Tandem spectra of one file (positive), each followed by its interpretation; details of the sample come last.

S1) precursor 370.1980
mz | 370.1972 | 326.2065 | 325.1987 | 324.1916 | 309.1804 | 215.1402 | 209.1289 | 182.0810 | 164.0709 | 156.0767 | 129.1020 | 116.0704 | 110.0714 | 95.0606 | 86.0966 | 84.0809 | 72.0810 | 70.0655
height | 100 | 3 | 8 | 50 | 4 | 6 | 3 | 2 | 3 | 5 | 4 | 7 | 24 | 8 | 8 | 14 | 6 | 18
ion | precursor | C16H28N3O4+ loss of CO2 | C16H27N3O4+• | C16H26N3O4+ loss of CH2O2 | C16H25N2O4+ loss of CH3NO2 | C10H19N2O3+ | C11H17N2O2+ | - | C9H10NO2+ | C6H10N3O2+ | C6H13N2O+ | C5H10NO2+ | C5H8N3+ | C5H7N2+ | C5H12N+ | C5H10N+ | C4H10N+ | C4H8N+
Result: Ion C17H28N3O6+, likely [M+H]+ of C17H27N3O6; structure open. This scan alone may not settle the call. (p = 0.78). It comes off at 1.7 min.
Candidates for C17H27N3O6 [M+H]+, with the chance of each: O=C(O)CCCCCCCCC(O)C(=O)NC(Cc1cnc[nH]1)C(=O)O (in silico): 0.06; O=C(O)CCCCCCCC(O)CC(=O)NC(Cc1cnc[nH]1)C(=O)O (in silico): 0.04; something else: 0.90

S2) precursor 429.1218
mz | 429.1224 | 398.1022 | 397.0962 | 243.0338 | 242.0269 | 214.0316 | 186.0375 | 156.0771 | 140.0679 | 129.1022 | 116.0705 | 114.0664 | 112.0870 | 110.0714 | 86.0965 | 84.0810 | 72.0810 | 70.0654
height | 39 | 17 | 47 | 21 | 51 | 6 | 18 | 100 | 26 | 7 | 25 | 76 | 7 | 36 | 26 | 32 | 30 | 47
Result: Mass differences fit CH4O to 397.0962. Small ions: 116.0705 C5H10NO2+, 86.0965 C5H12N+, 84.0810 C5H10N+, 72.0810 C4H10N+, 70.0654 C4H8N+. Possible markers: 86.0965 (leucine or isoleucine immonium), 84.0810 (lysine or pipecolate immonium), 70.0654 (proline immonium). Formula candidates: C20H21N4O5S+ (score 0.16, explains 95%). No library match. It comes off at 1.6 min.

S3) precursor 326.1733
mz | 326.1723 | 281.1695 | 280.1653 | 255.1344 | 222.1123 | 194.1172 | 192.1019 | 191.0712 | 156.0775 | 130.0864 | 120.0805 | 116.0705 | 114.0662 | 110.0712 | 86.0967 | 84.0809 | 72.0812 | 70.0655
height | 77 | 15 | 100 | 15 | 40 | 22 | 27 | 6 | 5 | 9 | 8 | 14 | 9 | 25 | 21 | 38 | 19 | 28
ion | precursor | - | C14H22N3O3+ loss of CH2O2 | C12H19N2O4+ loss of C3H5NO | C12H16NO3+ | C11H16NO2+ | C11H14NO2+ | C11H11O3+ | C6H10N3O2+ | C6H12NO2+ | C8H10N+ | C5H10NO2+ | C4H8N3O+ | C5H8N3+ | C5H12N+ | C5H10N+ | C4H10N+ | C4H8N+
Result: Ion C15H24N3O5+, likely [M+H]+ of C15H23N3O5; structure open. (p = 0.80). It comes off at 1.7 min.

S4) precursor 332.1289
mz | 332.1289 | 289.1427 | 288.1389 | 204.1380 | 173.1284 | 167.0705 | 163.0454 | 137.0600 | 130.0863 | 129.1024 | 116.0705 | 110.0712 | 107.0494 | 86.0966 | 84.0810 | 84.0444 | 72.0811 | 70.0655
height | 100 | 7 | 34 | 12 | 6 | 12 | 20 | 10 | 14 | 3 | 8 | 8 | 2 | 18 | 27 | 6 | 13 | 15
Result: Mass differences fit CO2 to 288.1389. Small ions: 130.0863 C6H12NO2+, 129.1024 C6H13N2O+, 116.0705 C5H10NO2+, 110.0712 C5H8N3+, 107.0494 C7H7O+, 86.0966 C5H12N+, 84.0810 C5H10N+, 84.0444 C4H6NO+, 72.0811 C4H10N+, 70.0655 C4H8N+. Possible markers: 110.0712 (histidine immonium), 86.0966 (leucine or isoleucine immonium), 84.0810 (lysine or pipecolate immonium). No confident formula. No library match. It comes off at 1.7 min.

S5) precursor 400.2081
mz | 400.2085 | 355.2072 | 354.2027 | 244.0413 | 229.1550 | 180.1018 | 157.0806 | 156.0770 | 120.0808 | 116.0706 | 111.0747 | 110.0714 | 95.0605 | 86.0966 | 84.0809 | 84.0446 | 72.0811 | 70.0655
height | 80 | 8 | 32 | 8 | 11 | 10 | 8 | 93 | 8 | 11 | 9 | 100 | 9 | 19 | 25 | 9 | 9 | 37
ion | precursor | - | C17H28N3O5+ loss of CH2O2 | - | C11H21N2O3+ | C10H14NO2+ | - | C6H10N3O2+ | C8H10N+ | C5H10NO2+ | - | C5H8N3+ | C5H7N2+ | C5H12N+ | C5H10N+ | C4H6NO+ | C4H10N+ | C4H8N+
Result: Ion formula probably C18H30N3O7+. This ion alone may not settle the call. (p = 0.77). It comes off at 1.7 min.

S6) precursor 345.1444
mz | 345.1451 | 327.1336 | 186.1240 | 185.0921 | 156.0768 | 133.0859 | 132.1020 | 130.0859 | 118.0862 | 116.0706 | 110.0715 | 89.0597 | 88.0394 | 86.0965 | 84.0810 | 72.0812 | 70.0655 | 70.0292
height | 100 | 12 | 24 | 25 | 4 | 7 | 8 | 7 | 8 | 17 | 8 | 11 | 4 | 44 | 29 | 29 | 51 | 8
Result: Mass differences fit H2O to 327.1336. Small ions: 118.0862 C5H12NO2+, 116.0706 C5H10NO2+, 89.0597 C4H9O2+, 88.0394 C3H6NO2+, 86.0965 C5H12N+, 84.0810 C5H10N+, 72.0812 C4H10N+, 70.0655 C4H8N+, 70.0292 C3H4NO+. Possible markers: 89.0597 (polyethylene glycol unit), 86.0965 (leucine or isoleucine immonium), 84.0810 (lysine or pipecolate immonium). No confident formula. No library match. It comes off at 1.6 min.

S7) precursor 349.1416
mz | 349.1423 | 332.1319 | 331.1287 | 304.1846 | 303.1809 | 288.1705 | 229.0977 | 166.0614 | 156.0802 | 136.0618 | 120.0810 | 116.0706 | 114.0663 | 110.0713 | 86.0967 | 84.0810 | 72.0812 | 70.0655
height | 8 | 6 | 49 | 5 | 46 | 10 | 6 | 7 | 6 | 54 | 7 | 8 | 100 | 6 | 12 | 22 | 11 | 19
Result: Small ions: 156.0802 C11H10N+, 120.0810 C8H10N+, 116.0706 C5H10NO2+, 86.0967 C5H12N+, 84.0810 C5H10N+, 72.0812 C4H10N+, 70.0655 C4H8N+. Possible markers: 84.0810 (lysine or pipecolate immonium), 70.0655 (proline immonium). No confident formula. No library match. It comes off at 1.7 min.

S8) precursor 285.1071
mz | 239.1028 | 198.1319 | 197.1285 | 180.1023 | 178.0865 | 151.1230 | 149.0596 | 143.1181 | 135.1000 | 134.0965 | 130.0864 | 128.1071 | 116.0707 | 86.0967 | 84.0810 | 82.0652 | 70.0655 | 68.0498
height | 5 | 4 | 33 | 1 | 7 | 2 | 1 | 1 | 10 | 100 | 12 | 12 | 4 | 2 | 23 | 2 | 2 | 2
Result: Formula candidates: C12H17N2O6+ (score 0.81, explains 90%). The first would be C12H16N2O6 as [M+H]+. Under C12H17N2O6+: peaks explained: 239.1028 C11H15N2O4+, 197.1285 C10H17N2O2+, 178.0865 C10H12NO2+, 134.0965 C9H12N+, 130.0864 C6H12NO2+, 128.1071 C7H14NO+, 116.0707 C5H10NO2+, 84.0810 C5H10N+. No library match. It comes off at 1.6 min.

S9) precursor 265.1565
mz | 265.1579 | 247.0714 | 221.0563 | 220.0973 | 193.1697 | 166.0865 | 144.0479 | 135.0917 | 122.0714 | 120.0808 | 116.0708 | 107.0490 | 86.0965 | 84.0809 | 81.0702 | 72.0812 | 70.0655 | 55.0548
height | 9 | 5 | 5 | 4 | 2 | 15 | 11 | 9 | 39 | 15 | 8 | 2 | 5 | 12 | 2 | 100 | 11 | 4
ion | - | - | - | C12H14NO3+ loss of C2H7N | - | C9H12NO2+ loss of C5H9NO | - | C8H11N2+ | - | C8H10N+ | C5H10NO2+ | - | C5H12N+ | C5H10N+ | - | C4H10N+ | C4H8N+ | C4H7+
Result: Likely Valylphenylalanine, CC(C)C(N)C(=O)NC(Cc1ccccc1)C(=O)O or a close isomer (C14H20N2O3, [M+H]+). (p = 0.77). It comes off at 1.7 min.
Candidates for C14H20N2O3 [M+H]+, with the chance of each: Valylphenylalanine, CC(C)C(N)C(=O)NC(Cc1ccccc1)C(=O)O: 0.77; something else: 0.23

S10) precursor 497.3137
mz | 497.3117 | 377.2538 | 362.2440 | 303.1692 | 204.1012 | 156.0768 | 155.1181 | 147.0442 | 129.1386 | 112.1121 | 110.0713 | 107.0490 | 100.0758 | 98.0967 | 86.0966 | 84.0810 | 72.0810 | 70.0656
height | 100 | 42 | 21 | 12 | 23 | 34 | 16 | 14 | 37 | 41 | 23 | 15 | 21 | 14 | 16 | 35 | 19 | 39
ion | precursor | C20H33N4O3+ | C20H32N3O3+ | C17H23N2O3+ | C12H14NO2+ | C6H10N3O2+ | C8H15N2O+ | C9H7O2+ | C7H17N2+ | C7H14N+ | C5H8N3+ | C7H7O+ | C5H10NO+ | C6H12N+ | C5H12N+ | C5H10N+ | C4H10N+ | C4H8N+
Result: Ion C28H41N4O4+, likely [M+H]+ of C28H40N4O4; structure open. (p = 0.89). It comes off at 1.7 min.
Candidates for C28H40N4O4 [M+H]+, with the chance of each: O=C1CC(c2ccc(O)cc2)NCCCNCCCCN(C(=O)CCc2ccc(O)cc2)CCCN1 (in silico): 0.20; something else: 0.80

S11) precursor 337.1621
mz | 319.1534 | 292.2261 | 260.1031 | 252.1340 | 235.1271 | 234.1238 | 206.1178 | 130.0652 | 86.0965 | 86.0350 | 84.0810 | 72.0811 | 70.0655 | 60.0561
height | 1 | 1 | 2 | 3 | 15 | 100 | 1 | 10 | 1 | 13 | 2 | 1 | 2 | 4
ion | - | - | - | - | - | C12H16N3O2+ | - | C9H8N+ | - | - | - | - | - | -
Result: Ion formula probably C14H21N6O4+. This ion alone may not settle the call. (p = 0.68). It comes off at 1.6 min.

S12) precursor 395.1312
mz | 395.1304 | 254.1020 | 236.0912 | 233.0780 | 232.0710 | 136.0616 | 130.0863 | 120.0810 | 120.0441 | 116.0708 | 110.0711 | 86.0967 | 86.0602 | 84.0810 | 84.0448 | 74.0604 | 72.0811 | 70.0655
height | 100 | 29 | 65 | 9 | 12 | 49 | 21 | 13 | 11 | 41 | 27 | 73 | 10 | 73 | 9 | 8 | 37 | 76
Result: Mass differences fit C6H10O5 to 233.0780. Small ions: 120.0810 C8H10N+, 116.0708 C5H10NO2+, 110.0711 C5H8N3+, 86.0967 C5H12N+, 86.0602 C4H8NO+, 84.0810 C5H10N+, 84.0448 C4H6NO+, 74.0604 C3H8NO+, 72.0811 C4H10N+, 70.0655 C4H8N+. Possible markers: 120.0810 (phenylalanine immonium), 110.0711 (histidine immonium), 86.0967 (leucine or isoleucine immonium). Formula candidates: C15H19N6O7+ (score 0.17, explains 100%). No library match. It comes off at 1.7 min.

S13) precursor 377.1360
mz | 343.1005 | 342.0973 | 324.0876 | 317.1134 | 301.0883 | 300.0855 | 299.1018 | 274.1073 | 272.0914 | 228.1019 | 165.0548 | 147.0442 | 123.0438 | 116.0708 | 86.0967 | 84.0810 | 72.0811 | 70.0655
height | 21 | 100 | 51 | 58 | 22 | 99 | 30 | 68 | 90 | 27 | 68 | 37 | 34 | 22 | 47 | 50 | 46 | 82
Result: Small ions: 116.0708 C5H10NO2+, 86.0967 C5H12N+, 84.0810 C5H10N+, 72.0811 C4H10N+, 70.0655 C4H8N+. Possible markers: 86.0967 (leucine or isoleucine immonium), 84.0810 (lysine or pipecolate immonium), 70.0655 (proline immonium). Formula candidates: C18H21N2O7+ (score 0.16, explains 93%). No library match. It comes off at 1.7 min.

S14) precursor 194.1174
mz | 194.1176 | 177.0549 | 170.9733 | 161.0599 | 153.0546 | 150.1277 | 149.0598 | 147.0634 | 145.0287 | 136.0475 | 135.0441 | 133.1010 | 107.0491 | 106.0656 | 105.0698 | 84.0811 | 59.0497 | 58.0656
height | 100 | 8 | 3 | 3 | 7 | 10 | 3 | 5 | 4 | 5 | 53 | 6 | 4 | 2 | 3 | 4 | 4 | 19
ion | precursor | - | - | - | - | C10H16N+ loss of CO2 | C9H9O2+ loss of C2H7N | - | - | - | C8H7O2+ loss of C3H9N | C10H13+ loss of CH3NO2 | C7H7O+ loss of C4H9NO | C7H8N+ loss of C4H8O2 | C8H9+ loss of C3H7NO2 | C5H10N+ | C3H7O+ | C3H8N+
Result: Ion C11H16NO2+, likely [M+H]+ of C11H15NO2; structure open. (p = 0.79). It comes off at 1.7 min.

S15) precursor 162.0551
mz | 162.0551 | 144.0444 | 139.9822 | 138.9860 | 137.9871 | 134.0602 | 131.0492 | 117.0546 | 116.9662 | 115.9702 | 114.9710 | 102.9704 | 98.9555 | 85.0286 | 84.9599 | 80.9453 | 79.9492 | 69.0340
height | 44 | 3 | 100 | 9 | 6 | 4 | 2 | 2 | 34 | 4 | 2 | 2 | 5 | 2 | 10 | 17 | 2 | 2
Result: Reads as magnesium adduct ion (MgC3H12N3OS+). (p = 0.56). It comes off at 1.6 min.

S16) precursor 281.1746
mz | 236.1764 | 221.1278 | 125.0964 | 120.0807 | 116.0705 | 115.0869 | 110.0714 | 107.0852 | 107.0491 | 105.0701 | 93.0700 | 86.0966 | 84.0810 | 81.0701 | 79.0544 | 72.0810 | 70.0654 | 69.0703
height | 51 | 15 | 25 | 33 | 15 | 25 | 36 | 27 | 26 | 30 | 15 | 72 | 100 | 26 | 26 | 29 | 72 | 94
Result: Small ions: 125.0964 C8H13O+, 120.0807 C8H10N+, 116.0705 C5H10NO2+, 115.0869 C5H11N2O+, 107.0852 C8H11+, 105.0701 C8H9+, 93.0700 C7H9+, 86.0966 C5H12N+, 84.0810 C5H10N+, 81.0701 C6H9+, 79.0544 C6H7+, 72.0810 C4H10N+, 70.0654 C4H8N+, 69.0703 C5H9+. Possible markers: 120.0807 (phenylalanine immonium), 86.0966 (leucine or isoleucine immonium), 84.0810 (lysine or pipecolate immonium). No confident formula. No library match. It comes off at 1.7 min.

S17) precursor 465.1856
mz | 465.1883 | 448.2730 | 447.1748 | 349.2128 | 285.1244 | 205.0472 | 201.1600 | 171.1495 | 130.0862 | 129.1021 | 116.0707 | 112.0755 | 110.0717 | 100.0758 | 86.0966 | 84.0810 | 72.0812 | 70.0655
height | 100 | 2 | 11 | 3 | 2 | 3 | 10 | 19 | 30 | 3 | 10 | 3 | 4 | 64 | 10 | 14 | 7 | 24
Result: Mass differences fit H2O to 447.1748. Formula candidates: C22H29N2O9+ (score 0.84, explains 91%). The first would be C22H28N2O9 as [M+H]+. Under C22H29N2O9+: fragments: 447.1748 C22H27N2O8+, 349.2128 C19H29N2O4+, 201.1600 C10H21N2O2+, 171.1495 C9H19N2O+, 130.0862 C6H12NO2+, 129.1021 C6H13N2O+, 116.0707 C5H10NO2+, 112.0755 C6H10NO+, 100.0758 C5H10NO+, 86.0966 C5H12N+, 84.0810 C5H10N+, 72.0812 C4H10N+, 70.0655 C4H8N+. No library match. It comes off at 1.7 min.

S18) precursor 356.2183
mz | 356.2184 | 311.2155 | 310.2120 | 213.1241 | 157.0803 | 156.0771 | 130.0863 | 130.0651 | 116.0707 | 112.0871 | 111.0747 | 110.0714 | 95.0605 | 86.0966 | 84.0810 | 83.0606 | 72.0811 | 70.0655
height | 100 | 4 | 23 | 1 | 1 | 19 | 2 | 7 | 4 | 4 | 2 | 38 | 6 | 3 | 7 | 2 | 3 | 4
ion | precursor | - | C16H28N3O3+ loss of CH2O2 | - | - | C6H10N3O2+ | C6H12NO2+ | C9H8N+ | C5H10NO2+ | C5H10N3+ | - | C5H8N3+ | C5H7N2+ | C5H12N+ | C5H10N+ | C4H7N2+ | C4H10N+ | C4H8N+
Result: Ion C17H30N3O5+, likely [M+H]+ of C17H29N3O5; structure open. (p = 0.84). It comes off at 1.6 min.

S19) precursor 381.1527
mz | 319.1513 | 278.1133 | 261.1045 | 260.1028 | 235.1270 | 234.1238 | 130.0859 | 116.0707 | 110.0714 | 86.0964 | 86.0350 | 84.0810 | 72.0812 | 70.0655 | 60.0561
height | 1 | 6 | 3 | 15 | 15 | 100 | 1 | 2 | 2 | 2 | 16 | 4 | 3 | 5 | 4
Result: No confident formula. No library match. It comes off at 1.6 min.

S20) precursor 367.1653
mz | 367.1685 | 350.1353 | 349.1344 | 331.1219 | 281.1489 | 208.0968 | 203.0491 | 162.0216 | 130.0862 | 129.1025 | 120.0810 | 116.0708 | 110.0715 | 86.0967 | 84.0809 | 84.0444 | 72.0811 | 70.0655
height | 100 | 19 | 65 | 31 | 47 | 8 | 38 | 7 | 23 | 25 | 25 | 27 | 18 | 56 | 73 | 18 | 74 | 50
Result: Small ions: 129.1025 C6H13N2O+, 120.0810 C8H10N+, 116.0708 C5H10NO2+, 86.0967 C5H12N+, 84.0809 C5H10N+, 84.0444 C4H6NO+, 72.0811 C4H10N+, 70.0655 C4H8N+. Possible markers: 120.0810 (phenylalanine immonium), 86.0967 (leucine or isoleucine immonium), 84.0809 (lysine or pipecolate immonium). No confident formula. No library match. It comes off at 1.7 min.

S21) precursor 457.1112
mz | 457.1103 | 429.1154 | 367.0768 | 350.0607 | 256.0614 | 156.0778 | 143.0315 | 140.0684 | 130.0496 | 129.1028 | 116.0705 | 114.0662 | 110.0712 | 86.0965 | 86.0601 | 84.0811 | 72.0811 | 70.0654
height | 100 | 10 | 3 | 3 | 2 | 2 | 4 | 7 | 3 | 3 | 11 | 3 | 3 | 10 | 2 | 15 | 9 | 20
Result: Mass differences fit CO to 429.1154. Small ions: 130.0496 C5H8NO3+, 129.1028 C6H13N2O+, 116.0705 C5H10NO2+, 110.0712 C5H8N3+, 86.0965 C5H12N+, 86.0601 C4H8NO+, 84.0811 C5H10N+, 72.0811 C4H10N+, 70.0654 C4H8N+. Possible markers: 110.0712 (histidine immonium), 86.0965 (leucine or isoleucine immonium), 84.0811 (lysine or pipecolate immonium). Formula candidates: C22H16F3N4O4+ (score 0.08, explains 97%). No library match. It comes off at 1.6 min.

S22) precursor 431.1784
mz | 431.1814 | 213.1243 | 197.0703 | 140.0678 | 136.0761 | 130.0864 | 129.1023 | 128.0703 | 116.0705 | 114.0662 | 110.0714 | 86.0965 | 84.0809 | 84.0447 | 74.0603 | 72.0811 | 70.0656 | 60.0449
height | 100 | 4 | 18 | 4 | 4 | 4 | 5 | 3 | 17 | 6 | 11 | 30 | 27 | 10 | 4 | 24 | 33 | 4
ion | precursor | - | C12H9N2O+ | C5H11NNaO2+ | C8H10NO+ | C6H12NO2+ | C6H13N2O+ | C6H10NO2+ | C5H10NO2+ | - | - | C5H12N+ | C5H10N+ | C4H6NO+ | C3H8NO+ | C4H10N+ | C4H8N+ | C2H6NO+
Result: Ion formula probably C20H28N2NaO7+. This ion alone may not settle the call. (p = 0.73). It comes off at 1.7 min.

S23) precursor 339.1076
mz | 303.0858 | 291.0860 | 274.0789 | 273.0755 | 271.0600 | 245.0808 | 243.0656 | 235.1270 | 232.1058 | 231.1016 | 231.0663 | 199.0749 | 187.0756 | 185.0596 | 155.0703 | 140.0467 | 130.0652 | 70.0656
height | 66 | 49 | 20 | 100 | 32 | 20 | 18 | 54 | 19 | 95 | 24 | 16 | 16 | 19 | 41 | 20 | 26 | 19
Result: Mass differences fit 2 H2O to 303.0858. Small ions: 130.0652 C9H8N+, 70.0656 C4H8N+. Possible markers: 130.0652 (indole methylene), 70.0656 (proline immonium). No confident formula. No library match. It comes off at 1.7 min.

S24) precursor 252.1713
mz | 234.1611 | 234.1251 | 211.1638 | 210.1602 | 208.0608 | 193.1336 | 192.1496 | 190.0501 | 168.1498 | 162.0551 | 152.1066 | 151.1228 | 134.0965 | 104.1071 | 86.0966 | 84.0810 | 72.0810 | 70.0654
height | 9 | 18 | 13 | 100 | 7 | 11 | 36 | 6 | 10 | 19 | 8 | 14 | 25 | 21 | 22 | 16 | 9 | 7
ion | C13H20N3O+ loss of H2O | - | - | C11H20N3O+ loss of C2H2O | - | C11H17N2O+ loss of C2H5NO | C11H18N3+ loss of C2H4O2 | - | C9H18N3+ loss of C4H4O2 | - | C9H14NO+ | C9H15N2+ | C9H12N+ | C5H14NO+ | C5H12N+ | C5H10N+ | C4H10N+ | C4H8N+
Result: Ion formula probably C13H22N3O2+. This scan alone may not settle the call. (p = 0.72). It comes off at 1.6 min.

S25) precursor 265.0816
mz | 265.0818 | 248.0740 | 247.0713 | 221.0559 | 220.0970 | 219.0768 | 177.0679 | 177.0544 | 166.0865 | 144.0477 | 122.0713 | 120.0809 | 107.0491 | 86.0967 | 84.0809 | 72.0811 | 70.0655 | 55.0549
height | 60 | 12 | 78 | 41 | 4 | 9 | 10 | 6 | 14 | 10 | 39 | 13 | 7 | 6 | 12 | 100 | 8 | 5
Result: Ion formula probably C12H13N2O5+. It comes off at 1.7 min.

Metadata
Sample origin: Mus musculus
Acquired on: Q Exactive
Study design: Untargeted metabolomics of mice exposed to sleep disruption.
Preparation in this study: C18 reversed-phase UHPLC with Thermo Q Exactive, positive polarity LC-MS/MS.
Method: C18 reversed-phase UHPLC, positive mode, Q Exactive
Treatment: sleep disruption (group not specified)
Strain: C57BL/6N
Dataset: ONR MouseStudy
MassIVE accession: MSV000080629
